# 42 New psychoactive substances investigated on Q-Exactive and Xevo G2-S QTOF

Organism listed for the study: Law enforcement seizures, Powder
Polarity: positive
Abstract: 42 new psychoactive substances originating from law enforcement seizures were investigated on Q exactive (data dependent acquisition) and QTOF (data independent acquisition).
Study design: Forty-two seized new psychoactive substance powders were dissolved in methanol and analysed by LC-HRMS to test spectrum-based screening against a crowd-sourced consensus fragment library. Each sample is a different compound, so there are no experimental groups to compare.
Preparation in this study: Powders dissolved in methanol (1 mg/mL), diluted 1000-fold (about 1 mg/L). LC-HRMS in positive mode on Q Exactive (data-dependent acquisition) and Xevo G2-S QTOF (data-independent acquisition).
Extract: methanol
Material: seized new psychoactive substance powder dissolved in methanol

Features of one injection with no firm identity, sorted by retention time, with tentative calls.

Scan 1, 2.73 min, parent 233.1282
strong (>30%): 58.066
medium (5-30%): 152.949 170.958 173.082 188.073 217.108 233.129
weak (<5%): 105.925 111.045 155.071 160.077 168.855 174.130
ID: Ion formula probably C13H17N2O2+. (p = 0.63).
Fragment ions: 233.129 precursor; 160.077 C10H10NO+ loss of C3H7NO; 58.066 C3H8N+

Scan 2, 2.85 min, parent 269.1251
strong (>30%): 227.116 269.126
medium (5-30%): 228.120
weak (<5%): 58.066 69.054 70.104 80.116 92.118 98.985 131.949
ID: Ion C14H18N2NaO2+, likely [M+Na]+ of C14H18N2O2; structure open. Likely class: Indoles and derivatives. Another ion of the same compound would help confirm this. (p = 0.86).
Fragment ions: 269.126 precursor; 227.116 C12H16N2NaO+ loss of C2H2O; 58.066 C3H8N+

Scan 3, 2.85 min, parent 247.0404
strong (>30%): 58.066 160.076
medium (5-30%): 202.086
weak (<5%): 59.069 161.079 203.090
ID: Low-mass fragments fit 58.066 C3H8N+. Candidate ion formulas, none certain: C10H13Cl2N2O+ (62% of fragment height).

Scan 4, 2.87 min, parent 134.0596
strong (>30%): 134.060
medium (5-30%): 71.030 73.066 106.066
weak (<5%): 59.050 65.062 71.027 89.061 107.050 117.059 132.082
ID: Ion formula probably C8H8NO+. The call may need more than this one scan.

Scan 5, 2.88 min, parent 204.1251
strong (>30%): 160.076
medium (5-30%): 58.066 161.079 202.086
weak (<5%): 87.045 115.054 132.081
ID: Low-mass fragments fit 58.066 C3H8N+.

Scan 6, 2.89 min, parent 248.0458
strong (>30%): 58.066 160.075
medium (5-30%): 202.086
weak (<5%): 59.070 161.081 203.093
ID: Low-mass fragments fit 58.066 C3H8N+. Candidate ion formulas, none certain: C13H11ClNO2+ (59% of fragment height).

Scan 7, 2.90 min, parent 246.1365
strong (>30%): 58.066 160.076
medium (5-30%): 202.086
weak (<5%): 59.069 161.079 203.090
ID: Low-mass fragments fit 58.066 C3H8N+.

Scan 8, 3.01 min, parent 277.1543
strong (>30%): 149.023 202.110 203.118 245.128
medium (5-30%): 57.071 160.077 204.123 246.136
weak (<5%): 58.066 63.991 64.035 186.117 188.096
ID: Ion formula probably C15H21N2O3+. (p = 0.69).
Fragment ions: 245.128 C14H17N2O2+ loss of CH4O; 203.118 C12H15N2O+ loss of C3H6O2; 160.077 C10H10NO+; 149.023 C8H5O3+; 57.071 C4H9+
